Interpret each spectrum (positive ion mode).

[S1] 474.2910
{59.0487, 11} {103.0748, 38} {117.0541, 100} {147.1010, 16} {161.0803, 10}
[M+NH4]+ of C20H40O11; best candidate, uncertain: COCCOCCOCCOCCOCCOCCOCCOCCOCC(=O)OC. RT 4.8 min.
Chance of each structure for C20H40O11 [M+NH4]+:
  COCCOCCOCCOCCOCCOCCOCCOCCOCC(=O)OC: 0.68
  COCCOCCOCCOCCOCCOCCOCCOCCOCCC(=O)O: 0.05
  something else: 0.27
Peaks:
  161.0803 = C7H13O4+
  147.1010 = C7H15O3+
  117.0541 = C5H9O3+
  103.0748 = C5H11O2+
  59.0487 = C3H7O+

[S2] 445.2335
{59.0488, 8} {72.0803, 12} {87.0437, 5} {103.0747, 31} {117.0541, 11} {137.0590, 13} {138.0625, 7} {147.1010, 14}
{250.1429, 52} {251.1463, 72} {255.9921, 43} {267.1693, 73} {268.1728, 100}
Likely formula C24H32N2O6 ([M+H]+, ion C24H33N2O6+). Some main peaks are unassigned, so the spectrum may be mixed. RT 4.8 min.

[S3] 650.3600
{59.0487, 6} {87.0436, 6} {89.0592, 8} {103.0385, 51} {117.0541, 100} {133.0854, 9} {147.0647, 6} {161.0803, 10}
Likely COC(=O)COCCOCCOCCOCCOCCOCCOCCOCCOCCOCCOCCOCC(=O)O (C27H52O16, [M+NH4]+). Class: Carboxylic acids and derivatives. RT 4.8 min.
Chance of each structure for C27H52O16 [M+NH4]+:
  COC(=O)COCCOCCOCCOCCOCCOCCOCCOCCOCCOCCOCCOCC(=O)O: 0.71
  something else: 0.29
Peaks:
  161.0803 = C7H13O4+ (*CCOCCOCC(=O)OC)
  147.0647 = C6H11O4+
  133.0854 = C6H13O3+
  117.0541 = C5H9O3+ (*CCOCC(=O)OC)
  103.0385 = C4H7O3+
  89.0592 = C4H9O2+
  87.0436 = C4H7O2+
  59.0487 = C3H7O+

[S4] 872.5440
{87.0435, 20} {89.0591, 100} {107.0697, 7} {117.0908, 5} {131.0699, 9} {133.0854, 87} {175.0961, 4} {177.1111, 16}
Likely OCCOCCOCCOCCOCCOCCOCCOCCOCCOCCOCCOCCOCCOCCOCCOCCOCCOCCOCCO (C38H78O20, [M+NH4]+). Class: Organooxygen compounds. RT 4.8 min.
Chance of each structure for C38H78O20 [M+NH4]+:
  OCCOCCOCCOCCOCCOCCOCCOCCOCCOCCOCCOCCOCCOCCOCCOCCOCCOCCOCCO: 0.73
  something else: 0.27
Peaks:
  177.1111 = C8H17O4+ (*CCOCCOCCOCCO)
  175.0961 = C8H15O4+
  133.0854 = C6H13O3+ (*CCOCCOCCO)
  131.0699 = C6H11O3+
  117.0908 = C6H13O2+
  107.0697 = C4H11O3+ (*OCCOCCO)
  89.0591 = C4H9O2+ (*CCOCCO)
  87.0435 = C4H7O2+

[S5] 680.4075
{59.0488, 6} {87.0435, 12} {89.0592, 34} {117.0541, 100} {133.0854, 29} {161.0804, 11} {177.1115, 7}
[M+NH4]+ of C29H58O16; best candidate, uncertain: COC(=O)COCCOCCOCCOCCOCCOCCOCCOCCOCCOCCOCCOCCOCCO. RT 4.9 min.
Chance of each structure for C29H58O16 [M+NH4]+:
  COC(=O)COCCOCCOCCOCCOCCOCCOCCOCCOCCOCCOCCOCCOCCO: 0.68
  O=C(O)CCOCCOCCOCCOCCOCCOCCOCCOCCOCCOCCOCCOCCOCCO: 0.03
  something else: 0.29
Peaks:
  177.1115 = C8H17O4+
  161.0804 = C7H13O4+
  133.0854 = C6H13O3+
  117.0541 = C5H9O3+
  89.0592 = C4H9O2+
  87.0435 = C4H7O2+
  59.0488 = C3H7O+

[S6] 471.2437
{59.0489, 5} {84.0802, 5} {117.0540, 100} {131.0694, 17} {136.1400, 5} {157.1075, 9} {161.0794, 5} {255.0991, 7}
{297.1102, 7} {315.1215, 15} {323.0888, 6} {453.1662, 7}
Tentative composition C20H39O12+. RT 4.9 min.
Chance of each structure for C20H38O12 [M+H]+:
  O=C(O)CCOCCOCCOCCOCCOCCOCCOCCOCCC(=O)O: 0.46
  COC(=O)COCCOCCOCCOCCOCCOCCOCCOCC(=O)OC: 0.14
  COC(=O)COCCOCCOCCOCCOCCOCCOCCOCCC(=O)O: 0.09
  something else: 0.31
Peaks:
  161.0794 = C7H13O4+
  131.0694 = C6H11O3+
  117.0540 = C5H9O3+
  59.0489 = C3H7O+

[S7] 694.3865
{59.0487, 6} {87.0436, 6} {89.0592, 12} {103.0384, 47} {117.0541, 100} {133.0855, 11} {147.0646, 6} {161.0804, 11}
[M+NH4]+ of C29H56O17; best candidate, uncertain: COC(=O)COCCOCCOCCOCCOCCOCCOCCOCCOCCOCCOCCOCCOCC(=O)O. RT 5.0 min.
Chance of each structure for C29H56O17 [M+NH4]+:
  COC(=O)COCCOCCOCCOCCOCCOCCOCCOCCOCCOCCOCCOCCOCC(=O)O: 0.62
  something else: 0.38
Peaks:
  161.0804 = C7H13O4+
  147.0646 = C6H11O4+
  133.0855 = C6H13O3+
  117.0541 = C5H9O3+
  103.0384 = C4H7O3+
  89.0592 = C4H9O2+
  87.0436 = C4H7O2+
  59.0487 = C3H7O+

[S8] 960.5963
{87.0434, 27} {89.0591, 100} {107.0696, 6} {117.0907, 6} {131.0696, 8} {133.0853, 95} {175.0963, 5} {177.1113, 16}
Likely OCCOCCOCCOCCOCCOCCOCCOCCOCCOCCOCCOCCOCCOCCOCCOCCOCCOCCOCCOCCOCCO (C42H86O22, [M+NH4]+). RT 5.0 min.
Chance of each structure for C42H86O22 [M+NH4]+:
  OCCOCCOCCOCCOCCOCCOCCOCCOCCOCCOCCOCCOCCOCCOCCOCCOCCOCCOCCOCCOCCO: 0.77
  something else: 0.23
Peaks:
  177.1113 = C8H17O4+ (*CCOCCOCCOCCO)
  175.0963 = C8H15O4+
  133.0853 = C6H13O3+ (*CCOCCOCCO)
  131.0696 = C6H11O3+
  117.0907 = C6H13O2+
  107.0696 = C4H11O3+ (*OCCOCCO)
  89.0591 = C4H9O2+ (*CCOCCO)
  87.0434 = C4H7O2+

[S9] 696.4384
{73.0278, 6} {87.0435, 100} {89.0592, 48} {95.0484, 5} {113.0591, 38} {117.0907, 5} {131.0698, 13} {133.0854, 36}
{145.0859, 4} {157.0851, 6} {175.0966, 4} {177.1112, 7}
[M+NH4]+ of C30H62O16; best candidate, uncertain: HO-PEG15-OH, OCCOCCOCCOCCOCCOCCOCCOCCOCCOCCOCCOCCOCCOCCOCCO. RT 5.0 min.
Chance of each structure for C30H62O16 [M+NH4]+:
  HO-PEG15-OH, OCCOCCOCCOCCOCCOCCOCCOCCOCCOCCOCCOCCOCCOCCOCCO: 0.54
  COC(COCCOCCOCCOCCOCCOCCOCCOCCOCCOCCOCCOCCOCCO)OC (in silico): 0.03
  something else: 0.43
Peaks:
  177.1112 = C8H17O4+
  175.0966 = C8H15O4+
  157.0851 = C8H13O3+
  145.0859 = C7H13O3+
  133.0854 = C6H13O3+
  131.0698 = C6H11O3+
  117.0907 = C6H13O2+
  113.0591 = C6H9O2+
  95.0484 = C6H7O+
  89.0592 = C4H9O2+
  87.0435 = C4H7O2+
  73.0278 = C3H5O2+

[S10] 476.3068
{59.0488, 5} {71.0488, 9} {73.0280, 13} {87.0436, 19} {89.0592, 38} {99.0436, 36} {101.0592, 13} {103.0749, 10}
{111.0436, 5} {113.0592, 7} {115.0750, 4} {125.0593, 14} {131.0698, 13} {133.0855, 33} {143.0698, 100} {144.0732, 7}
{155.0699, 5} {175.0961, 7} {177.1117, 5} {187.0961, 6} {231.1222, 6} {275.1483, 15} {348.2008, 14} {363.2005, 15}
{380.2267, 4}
Likely formula C20H42O11 ([M+NH4]+, ion C20H46NO11+). RT 5.1 min.
Chance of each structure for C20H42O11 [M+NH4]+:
  decaethylene glycol, OCCOCCOCCOCCOCCOCCOCCOCCOCCOCCO: 0.12
  something else: 0.88
Peaks:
  380.2267 = C17H34NO8+
  363.2005 = C17H31O8+
  231.1222 = C11H19O5+
  187.0961 = C9H15O4+
  177.1117 = C8H17O4+
  175.0961 = C8H15O4+
  155.0699 = C8H11O3+
  143.0698 = C7H11O3+
  133.0855 = C6H13O3+
  131.0698 = C6H11O3+
  125.0593 = C7H9O2+
  115.0750 = C6H11O2+
  113.0592 = C6H9O2+
  111.0436 = C6H7O2+
  103.0749 = C5H11O2+
  101.0592 = C5H9O2+
  99.0436 = C5H7O2+
  89.0592 = C4H9O2+
  87.0436 = C4H7O2+
  73.0280 = C3H5O2+
  71.0488 = C4H7O+
  59.0488 = C3H7O+

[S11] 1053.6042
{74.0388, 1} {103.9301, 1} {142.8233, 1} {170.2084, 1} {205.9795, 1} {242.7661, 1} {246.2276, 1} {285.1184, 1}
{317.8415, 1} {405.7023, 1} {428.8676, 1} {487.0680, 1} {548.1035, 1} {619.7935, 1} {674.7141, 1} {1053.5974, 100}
Tentative composition C46H94NaO24+. This ion alone may not settle the call. RT 5.2 min.

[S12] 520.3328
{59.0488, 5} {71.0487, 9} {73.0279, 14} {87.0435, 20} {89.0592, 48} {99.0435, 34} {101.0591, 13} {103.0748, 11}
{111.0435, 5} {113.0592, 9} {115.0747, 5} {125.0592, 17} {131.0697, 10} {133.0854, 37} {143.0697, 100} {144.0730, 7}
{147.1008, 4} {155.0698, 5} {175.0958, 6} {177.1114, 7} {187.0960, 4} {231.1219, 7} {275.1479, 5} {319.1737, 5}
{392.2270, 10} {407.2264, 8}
Likely formula C22H46O12 ([M+NH4]+, ion C22H50NO12+). RT 5.2 min.
Chance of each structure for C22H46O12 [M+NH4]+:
  undecaethylene glycol, OCCOCCOCCOCCOCCOCCOCCOCCOCCOCCOCCO: 0.10
  something else: 0.90
Peaks:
  407.2264 = C19H35O9+
  275.1479 = C13H23O6+
  231.1219 = C11H19O5+
  187.0960 = C9H15O4+
  177.1114 = C8H17O4+
  175.0958 = C8H15O4+
  155.0698 = C8H11O3+
  147.1008 = C7H15O3+
  143.0697 = C7H11O3+
  133.0854 = C6H13O3+
  131.0697 = C6H11O3+
  125.0592 = C7H9O2+
  115.0747 = C6H11O2+
  113.0592 = C6H9O2+
  111.0435 = C6H7O2+
  103.0748 = C5H11O2+
  101.0591 = C5H9O2+
  99.0435 = C5H7O2+
  89.0592 = C4H9O2+
  87.0435 = C4H7O2+
  73.0279 = C3H5O2+
  71.0487 = C4H7O+
  59.0488 = C3H7O+

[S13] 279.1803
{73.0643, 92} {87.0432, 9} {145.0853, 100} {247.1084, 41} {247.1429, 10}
Likely formula C13H26O6 ([M+H]+, ion C13H27O6+). This scan alone may not settle the call. RT 5.3 min.
Peaks:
  145.0853 = C7H13O3+
  87.0432 = C4H7O2+
  73.0643 = C4H9O+

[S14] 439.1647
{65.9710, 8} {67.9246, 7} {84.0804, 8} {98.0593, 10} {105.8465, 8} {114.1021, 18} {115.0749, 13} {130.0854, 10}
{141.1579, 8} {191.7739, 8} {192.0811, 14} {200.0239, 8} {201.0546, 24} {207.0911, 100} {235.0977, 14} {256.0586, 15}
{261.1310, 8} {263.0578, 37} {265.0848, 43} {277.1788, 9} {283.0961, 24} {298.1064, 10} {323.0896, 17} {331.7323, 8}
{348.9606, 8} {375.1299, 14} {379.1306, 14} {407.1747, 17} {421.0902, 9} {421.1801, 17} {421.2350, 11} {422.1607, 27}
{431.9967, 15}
Tentative composition C22H24ClN6O2+. RT 5.4 min.
Chance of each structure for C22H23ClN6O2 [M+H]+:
  CC(O)CCc1nc(Cl)c(CO)n1Cc1ccc(-c2ccccc2-c2nn[nH]n2)cc1: 0.23
  CCCC(O)c1nc(Cl)c(CO)n1Cc1ccc(-c2ccccc2-c2nn[nH]n2)cc1: 0.20
  something else: 0.57
Peaks:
  422.1607 = C22H23ClN6O+•
  379.1306 = C21H20ClN4O+
  265.0848 = C12H14ClN4O+
  263.0578 = C13H12ClN2O2+
  256.0586 = C9H11ClN5O2+
  207.0911 = C14H11N2+
  201.0546 = C9H12ClNO2+•
  130.0854 = C6H12NO2+
  115.0749 = C6H11O2+
  114.1021 = C5H12N3+
  98.0593 = C5H8NO+
  84.0804 = C5H10N+

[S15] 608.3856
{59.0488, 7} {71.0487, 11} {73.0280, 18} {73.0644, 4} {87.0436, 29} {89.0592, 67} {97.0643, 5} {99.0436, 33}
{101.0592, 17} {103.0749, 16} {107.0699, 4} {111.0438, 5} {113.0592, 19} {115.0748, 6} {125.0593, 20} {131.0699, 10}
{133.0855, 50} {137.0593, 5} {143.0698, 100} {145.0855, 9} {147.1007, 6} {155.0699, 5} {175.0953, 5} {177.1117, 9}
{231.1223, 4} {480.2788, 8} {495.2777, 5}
Tentatively HO-PEG13-OH, OCCOCCOCCOCCOCCOCCOCCOCCOCCOCCOCCOCCOCCO or a related isomer (C26H54O14, [M+NH4]+). RT 5.5 min.
Chance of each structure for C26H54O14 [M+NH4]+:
  HO-PEG13-OH, OCCOCCOCCOCCOCCOCCOCCOCCOCCOCCOCCOCCOCCO: 0.17
  something else: 0.83
Peaks:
  495.2777 = C23H43O11+
  231.1223 = C11H19O5+
  177.1117 = C8H17O4+
  175.0953 = C8H15O4+
  155.0699 = C8H11O3+
  147.1007 = C7H15O3+
  145.0855 = C7H13O3+
  143.0698 = C7H11O3+
  137.0593 = C8H9O2+
  133.0855 = C6H13O3+
  131.0699 = C6H11O3+
  125.0593 = C7H9O2+
  115.0748 = C6H11O2+
  113.0592 = C6H9O2+
  111.0438 = C6H7O2+
  107.0699 = C4H11O3+
  103.0749 = C5H11O2+
  101.0592 = C5H9O2+
  99.0436 = C5H7O2+
  97.0643 = C6H9O+
  89.0592 = C4H9O2+
  87.0436 = C4H7O2+
  73.0644 = C4H9O+
  73.0280 = C3H5O2+
  71.0487 = C4H7O+
  59.0488 = C3H7O+

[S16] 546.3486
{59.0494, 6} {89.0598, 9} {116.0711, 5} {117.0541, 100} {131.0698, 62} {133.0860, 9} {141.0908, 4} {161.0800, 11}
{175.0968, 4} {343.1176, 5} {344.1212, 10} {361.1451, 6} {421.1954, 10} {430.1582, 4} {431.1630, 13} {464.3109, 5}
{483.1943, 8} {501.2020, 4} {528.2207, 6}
Likely formula C24H48O12 ([M+NH4]+, ion C24H52NO12+). This scan alone may not settle the call. RT 5.5 min.
Chance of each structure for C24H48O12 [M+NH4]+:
  CC(C)C(=O)OCCOCCOCCOCCOCCOCCOCCOCCOCCOCCO: 0.30
  CCCC(=O)OCCOCCOCCOCCOCCOCCOCCOCCOCCOCCO (in silico): 0.08
  C=COCCOCCOCCOCCOCCOCCOCCOCCOCCOCCOCCO: 0.04
  something else: 0.58
Peaks:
  161.0800 = C7H13O4+
  141.0908 = C8H13O2+
  133.0860 = C6H13O3+
  131.0698 = C6H11O3+
  117.0541 = C5H9O3+
  89.0598 = C4H9O2+
  59.0494 = C3H7O+

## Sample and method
Source given for the study: environmental samples
Instrument: LTQ Orbitrap Elite
Sample: setting: river water (Tijuana River); latitude and longitude as deposited: 32.55 N, 117.08 W; method: LC-MS/MS positive mode, LTQ Orbitrap Elite; material: seawater or river water; site: Tijuana River; extract: PPL solid-phase extraction
Dataset: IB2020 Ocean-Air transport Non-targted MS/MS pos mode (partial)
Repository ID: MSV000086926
